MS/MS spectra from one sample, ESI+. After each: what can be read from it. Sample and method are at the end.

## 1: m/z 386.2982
113.070 (13.4) <C5H9N2O+>
114.054 (6.6) <C5H8NO2+>
115.084 (6.0) <C5H11N2O+>
159.075 (100.0) <C6H11N2O3+>
160.078 (3.7)
211.204 (11.7) <C14H27O+>
323.121 (3.8)
324.114 (4.1)
325.281 (5.2) <C19H37N2O2+ (CH3NO2 lost)>
341.127 (7.7)
351.264 (5.7) <C20H35N2O3+ (H2O + NH3 lost)>
369.272 (92.8) <C20H37N2O4+ (NH3 lost)>
370.276 (21.9)
371.281 (4.2)
Annotation: Ion formula probably C20H40N3O4+. A better scan would help confirm this. It comes off at 331 s.

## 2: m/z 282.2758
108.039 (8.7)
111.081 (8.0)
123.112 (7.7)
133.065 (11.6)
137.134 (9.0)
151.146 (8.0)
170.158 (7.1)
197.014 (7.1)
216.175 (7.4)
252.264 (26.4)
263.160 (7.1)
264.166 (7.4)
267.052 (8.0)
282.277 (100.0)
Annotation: Ion formula probably C18H36NO+. A better scan would help confirm this. It comes off at 321 s.

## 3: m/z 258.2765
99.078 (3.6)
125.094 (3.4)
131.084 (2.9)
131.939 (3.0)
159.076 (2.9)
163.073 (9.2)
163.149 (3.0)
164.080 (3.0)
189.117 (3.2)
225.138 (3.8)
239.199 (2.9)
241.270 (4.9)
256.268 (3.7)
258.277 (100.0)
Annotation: Ion formula probably C16H36NO+. A better scan would help confirm this. It comes off at 328 s.

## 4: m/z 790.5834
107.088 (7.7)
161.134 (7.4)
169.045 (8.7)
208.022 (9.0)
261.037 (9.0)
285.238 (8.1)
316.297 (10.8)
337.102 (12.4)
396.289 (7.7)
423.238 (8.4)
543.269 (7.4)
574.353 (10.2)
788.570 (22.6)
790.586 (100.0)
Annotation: Ion formula probably C39H84NO14+. A better scan would help confirm this. It comes off at 386 s.

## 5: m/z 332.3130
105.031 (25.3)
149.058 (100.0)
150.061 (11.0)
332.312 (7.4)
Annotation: Ion formula probably C19H42NO3+. It comes off at 325 s.

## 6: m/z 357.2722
105.032 (43.4) <C7H5O+>
123.112 (9.1)
129.063 (31.4) <C5H9N2O2+>
130.049 (84.6) <C5H8NO3+>
147.076 (47.7) <C5H11N2O3+>
148.076 (10.0) <C9H10NO+>
163.075 (100.0) <C10H11O2+>
211.199 (11.1)
228.226 (19.1)
239.233 (12.0) <C16H31O+>
322.313 (9.1)
339.260 (10.6) <C19H35N2O3+ (H2O lost)>
355.281 (12.6)
357.271 (12.6) <C19H37N2O4+ (precursor)>
Annotation: Likely Gln-C14:0, CCCCCCCCCCCCCC(=O)NC(CCC(N)=O)C(=O)O or a close isomer (C19H36N2O4, [M+H]+). Likely class: Carboxylic acids and derivatives. It comes off at 331 s.
Candidates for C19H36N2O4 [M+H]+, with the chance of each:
  Gln-C14:0, CCCCCCCCCCCCCC(=O)NC(CCC(N)=O)C(=O)O: 43%
  5-amino-5-oxo-4-(tetradecanoylamino)pentanoic acid, CCCCCCCCCCCCCC(=O)NC(CCC(=O)O)C(N)=O: 7%
  none of these: 50%

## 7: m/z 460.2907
100.991 (5.6)
127.007 (5.2)
133.080 (12.7)
136.921 (5.4)
169.203 (5.4)
177.112 (7.3) <C8H17O4+>
195.122 (11.3) <C8H19O5+>
217.015 (6.0)
257.244 (11.3) <C16H33O2+>
261.108 (7.9)
307.990 (5.4)
315.176 (6.0)
363.309 (100.0) <C20H43O5+ (H3NO3S lost)>
364.312 (26.2)
Annotation: [M+NH4]+ of C20H42O8S; a weak lead is CCCCCCCCCCCCOCCOCCOCCOCCOS(=O)(=O)O or something close to it. Likely class: Organic sulfuric acids and derivatives. A better scan would help confirm this. It comes off at 382 s.
Candidates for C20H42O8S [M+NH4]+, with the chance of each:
  CCCCCCCCCCCCOCCOCCOCCOCCOS(=O)(=O)O: 59%
  none of these: 41%

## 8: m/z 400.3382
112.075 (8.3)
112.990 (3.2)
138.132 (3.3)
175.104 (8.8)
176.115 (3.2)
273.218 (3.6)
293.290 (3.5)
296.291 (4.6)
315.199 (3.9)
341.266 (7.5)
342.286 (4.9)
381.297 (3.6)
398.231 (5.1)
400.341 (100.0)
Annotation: Ion formula probably C23H46NO4+. A better scan would help confirm this. It comes off at 357 s.

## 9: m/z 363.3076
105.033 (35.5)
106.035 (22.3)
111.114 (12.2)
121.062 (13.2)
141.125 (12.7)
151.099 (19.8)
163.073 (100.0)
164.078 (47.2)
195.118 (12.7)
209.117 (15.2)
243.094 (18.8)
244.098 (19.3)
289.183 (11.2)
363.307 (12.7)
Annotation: Ion formula probably C20H43O5+. A better scan would help confirm this. Some main peaks are unassigned, so the spectrum may be mixed. It comes off at 382 s.

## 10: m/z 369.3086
109.101 (13.2) <C8H13+>
115.085 (73.0) <C5H11N2O+>
116.091 (13.2)
133.097 (13.5) <C5H13N2O2+>
159.075 (100.0) <C6H11N2O3+>
197.187 (17.4) <C13H25O+>
311.265 (16.1) <C18H35N2O2+ (C3H6O lost)>
337.242 (12.9)
351.299 (48.9) <C21H39N2O2+ (H2O lost)>
352.278 (30.5)
355.258 (96.1)
367.141 (12.5)
367.213 (23.5)
369.308 (48.9) <C21H41N2O3+ (precursor)>
Annotation: Likely formula C21H40N2O3 ([M+H]+, ion C21H41N2O3+). A better scan would help confirm this. It comes off at 306 s.

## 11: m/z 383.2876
123.116 (6.1) <C9H15+>
129.065 (41.0) <C5H9N2O2+>
130.048 (100.0) <C5H8NO3+>
135.116 (4.7) <C10H15+>
147.075 (71.0) <C5H11N2O3+>
148.077 (6.6)
219.208 (17.1) <C16H27+>
237.219 (23.7) <C16H29O+>
238.223 (7.0)
254.246 (14.0) <C16H32NO+>
365.277 (8.3) <C21H37N2O3+ (H2O lost)>
366.266 (13.5) <C21H36NO4+ (NH3 lost)>
367.263 (5.3)
383.288 (31.3) <C21H39N2O4+ (precursor)>
Annotation: Tentatively the lipid FA 16:1 amide of glutamine (C21H38N2O4, [M+H]+). It comes off at 352 s.

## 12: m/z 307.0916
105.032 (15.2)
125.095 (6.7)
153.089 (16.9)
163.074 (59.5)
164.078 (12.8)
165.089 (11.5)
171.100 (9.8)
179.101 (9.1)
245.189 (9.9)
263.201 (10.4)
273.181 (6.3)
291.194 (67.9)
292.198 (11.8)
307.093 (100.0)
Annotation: Ion formula probably C17H16NaO4+. It comes off at 347 s.

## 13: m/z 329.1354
91.053 (20.3) <C7H7+>
105.033 (39.5) <C7H5O+>
119.047 (57.2) <C8H7O+>
121.065 (8.9) <C8H9O+>
149.059 (100.0) <C9H9O2+>
150.063 (13.3)
163.074 (86.7) <C10H11O2+>
164.075 (10.0)
169.117 (13.1)
275.194 (13.3)
286.281 (9.7)
293.210 (11.4)
296.297 (6.7)
327.334 (15.8)
Annotation: The ion is C19H21O5+. A better scan would help confirm this. It comes off at 342 s.

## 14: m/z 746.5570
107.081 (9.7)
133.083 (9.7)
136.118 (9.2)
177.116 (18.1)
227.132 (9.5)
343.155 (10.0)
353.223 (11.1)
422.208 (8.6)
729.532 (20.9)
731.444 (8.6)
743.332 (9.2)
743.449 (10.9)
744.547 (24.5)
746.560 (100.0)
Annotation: Ion formula probably C37H80NO13+. A better scan would help confirm this. It comes off at 386 s.

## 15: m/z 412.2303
105.032 (15.7) <C7H5O+>
111.042 (3.6)
177.090 (100.0) <C11H13O2+>
178.093 (9.0)
195.100 (3.1)
201.110 (9.5) <C10H17O4+>
273.168 (10.6) <C14H25O5+>
274.170 (3.4)
377.194 (6.8) <C21H29O6+ (H2O + NH3 lost)>
Annotation: Likely formula C21H30O7 ([M+NH4]+, ion C21H34NO7+). It comes off at 314 s.

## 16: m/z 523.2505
101.060 (4.8) <C5H9O2+>
105.032 (28.8) <C7H5O+>
111.044 (8.4) <C6H7O2+>
111.079 (5.1) <C7H11O+>
149.097 (4.6)
177.090 (100.0) <C11H13O2+>
178.093 (12.6)
201.111 (40.2) <C10H17O4+>
202.113 (6.5)
209.153 (5.0) <C13H21O2+>
377.194 (55.9) <C21H29O6+>
378.198 (18.9)
401.212 (12.7) <C20H33O8+>
505.233 (5.2)
Annotation: Ion formula probably C27H39O10+. A better scan would help confirm this. It comes off at 342 s.

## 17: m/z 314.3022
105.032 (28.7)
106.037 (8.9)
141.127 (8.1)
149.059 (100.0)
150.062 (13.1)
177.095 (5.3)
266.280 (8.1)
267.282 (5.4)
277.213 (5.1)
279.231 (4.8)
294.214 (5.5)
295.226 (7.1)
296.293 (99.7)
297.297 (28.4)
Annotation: The ion is C19H40NO2+. It comes off at 336 s.

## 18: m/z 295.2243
119.085 (13.8) <C9H11+>
121.099 (23.3) <C9H13+>
131.086 (21.2) <C10H11+>
135.115 (17.3) <C10H15+>
153.126 (14.1) <C10H17O+>
161.127 (15.9)
179.001 (12.4)
179.141 (100.0) <C12H19O+>
205.192 (15.6) <C15H25+ (C3H6O3 lost)>
235.164 (20.5)
259.201 (17.0) <C18H27O+ (2 H2O lost)>
277.215 (46.3) <C18H29O2+ (H2O lost)>
278.215 (38.2)
295.221 (14.5)
Annotation: Tentatively the lipid FA 18:3;O (C18H30O3, [M+H]+). It comes off at 362 s.

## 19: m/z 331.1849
105.032 (27.0)
111.117 (4.3) <C8H15+>
121.095 (4.1)
137.053 (3.9)
149.057 (100.0)
150.061 (10.2)
190.094 (4.1)
249.212 (4.3)
279.229 (4.5)
289.156 (5.9)
290.158 (4.8)
300.190 (4.5)
311.181 (4.5)
331.187 (74.3) <C18H28NaO4+ (precursor)>
Annotation: Ion formula probably C18H28NaO4+. A better scan would help confirm this. It comes off at 347 s.
Candidates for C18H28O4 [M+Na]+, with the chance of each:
  2-(2-heptoxyethoxy)ethyl benzoate, CCCCCCCOCCOCCOC(=O)c1ccccc1: 24%
  none of these: 76%

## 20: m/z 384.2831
107.083 (4.0)
113.070 (9.7) <C5H9N2O+>
121.100 (4.6) <C9H13+>
159.074 (48.5) <C6H11N2O3+>
160.076 (5.8)
176.105 (3.8)
189.113 (4.1) <C9H17O4+>
191.177 (8.5) <C14H23+>
209.188 (9.4) <C14H25O+>
323.267 (3.5)
349.240 (4.0)
367.258 (100.0) <C20H35N2O4+ (NH3 lost)>
368.261 (25.0)
369.263 (5.2)
Annotation: Likely the lipid FA 14:1 amide of citrulline (C20H37N3O4, [M+H]+). It comes off at 311 s.

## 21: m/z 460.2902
133.081 (4.3)
136.920 (5.4)
149.063 (4.2) <C6H13O2S+>
177.110 (5.3) <C8H17O4+>
178.118 (4.0)
195.120 (17.6)
261.185 (4.5)
305.178 (5.0)
333.715 (3.8)
352.159 (4.3)
363.310 (100.0) <C20H43O5+ (H3NO3S lost)>
364.311 (16.2)
365.312 (12.2)
380.336 (9.6)
Annotation: [M+NH4]+ of C20H42O8S; a weak lead is CCCCCCCCCCCCOCCOCCOCCOCCOS(=O)(=O)O or something close to it. Likely class: Organic sulfuric acids and derivatives. It comes off at 381 s.
Candidates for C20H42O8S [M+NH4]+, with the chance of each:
  CCCCCCCCCCCCOCCOCCOCCOCCOS(=O)(=O)O: 58%
  none of these: 42%

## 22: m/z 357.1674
105.032 (23.7) <C7H5O+>
119.049 (11.7) <C8H7O+>
130.125 (3.3)
163.074 (100.0) <C10H11O2+>
177.090 (19.6) <C11H13O2+>
178.091 (6.7)
186.110 (3.2)
203.173 (3.3)
243.052 (3.2)
320.333 (6.4)
321.242 (3.4)
338.340 (52.4)
339.343 (20.7)
355.283 (4.5)
Annotation: Ion formula probably C21H25O5+. A better scan would help confirm this. It comes off at 383 s.

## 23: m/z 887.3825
119.086 (2.4) <C9H11+>
131.081 (1.7)
141.052 (1.6)
155.069 (3.2) <C8H11O3+>
183.101 (1.5) <C10H15O3+>
196.114 (1.5)
546.692 (1.6)
583.336 (1.9)
672.284 (1.6)
843.371 (1.9)
867.405 (1.9)
883.420 (2.3)
884.435 (2.3)
887.390 (100.0) <C40H64NaO20+ (precursor)>
Annotation: Likely formula C40H64O20 ([M+Na]+, ion C40H64NaO20+). Another ion of the same compound would help confirm this. It comes off at 316 s.

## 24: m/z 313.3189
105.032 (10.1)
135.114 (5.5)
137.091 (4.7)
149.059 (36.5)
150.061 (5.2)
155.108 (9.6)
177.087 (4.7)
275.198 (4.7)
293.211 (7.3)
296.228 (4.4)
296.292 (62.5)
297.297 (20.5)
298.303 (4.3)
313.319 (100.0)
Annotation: Ion formula probably C19H41N2O+. It comes off at 317 s.

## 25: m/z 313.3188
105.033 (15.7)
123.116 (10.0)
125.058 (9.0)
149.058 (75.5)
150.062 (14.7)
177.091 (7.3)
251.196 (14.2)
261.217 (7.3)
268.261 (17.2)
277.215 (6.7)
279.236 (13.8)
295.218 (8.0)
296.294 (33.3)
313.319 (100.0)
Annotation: Ion formula probably C19H41N2O+. A better scan would help confirm this. It comes off at 308 s.

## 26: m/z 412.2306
105.032 (23.7) <C7H5O+>
123.043 (3.7)
177.090 (100.0) <C11H13O2+>
178.094 (14.8)
195.099 (4.2) <C11H15O3+>
201.111 (11.3) <C10H17O4+>
273.168 (14.1) <C14H25O5+>
377.196 (8.6) <C21H29O6+ (H2O + NH3 lost)>
Annotation: Likely formula C21H30O7 ([M+NH4]+, ion C21H34NO7+). It comes off at 315 s.

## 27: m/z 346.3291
119.046 (2.1)
135.119 (1.7)
149.057 (3.1)
163.073 (8.2)
164.079 (3.3)
263.272 (2.1) <C19H35+ (CH9NO3 lost)>
280.304 (1.9)
310.307 (23.7) <C20H40NO+ (2 H2O lost)>
311.315 (3.0)
328.269 (1.8)
328.320 (36.4) <C20H42NO2+ (H2O lost)>
329.322 (7.6)
330.320 (1.8)
346.329 (100.0) <C20H44NO3+ (precursor)>
Annotation: Ion formula probably C20H44NO3+. It comes off at 340 s.

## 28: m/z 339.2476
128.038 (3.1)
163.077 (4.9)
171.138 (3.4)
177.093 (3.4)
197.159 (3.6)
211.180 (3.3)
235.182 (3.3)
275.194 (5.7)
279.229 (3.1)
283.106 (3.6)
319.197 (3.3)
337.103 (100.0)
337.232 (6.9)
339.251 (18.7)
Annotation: Ion formula probably C18H36NaO4+. A better scan would help confirm this. Some main peaks are unassigned, so the spectrum may be mixed. It comes off at 334 s.

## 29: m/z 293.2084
95.048 (10.7) <C6H7O+>
119.086 (5.3) <C9H11+>
141.089 (5.5) <C8H13O2+>
151.111 (57.9) <C10H15O+>
152.113 (7.0)
163.110 (5.2) <C11H15O+>
165.130 (6.7)
177.126 (12.5) <C12H17O+>
191.139 (7.9)
201.112 (4.7)
247.199 (7.0)
275.198 (20.0) <C18H27O2+ (H2O lost)>
291.195 (5.7)
293.210 (100.0) <C18H29O3+ (precursor)>
Annotation: Ion formula probably C18H29O3+. It comes off at 336 s.
Candidates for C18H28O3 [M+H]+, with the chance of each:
  Mueggelone, CCC=CCC1OC1C=CC1CCCCCCCC(=O)O1: 10%
  12,13(S)-EOTrE, CCC=CCC1OC1=CC=CCCCCCCCC(=O)O: 6%
  none of these: 84%

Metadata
Sample origin: Homo sapiens
Instrument: maXis
Material: skin swab
Project: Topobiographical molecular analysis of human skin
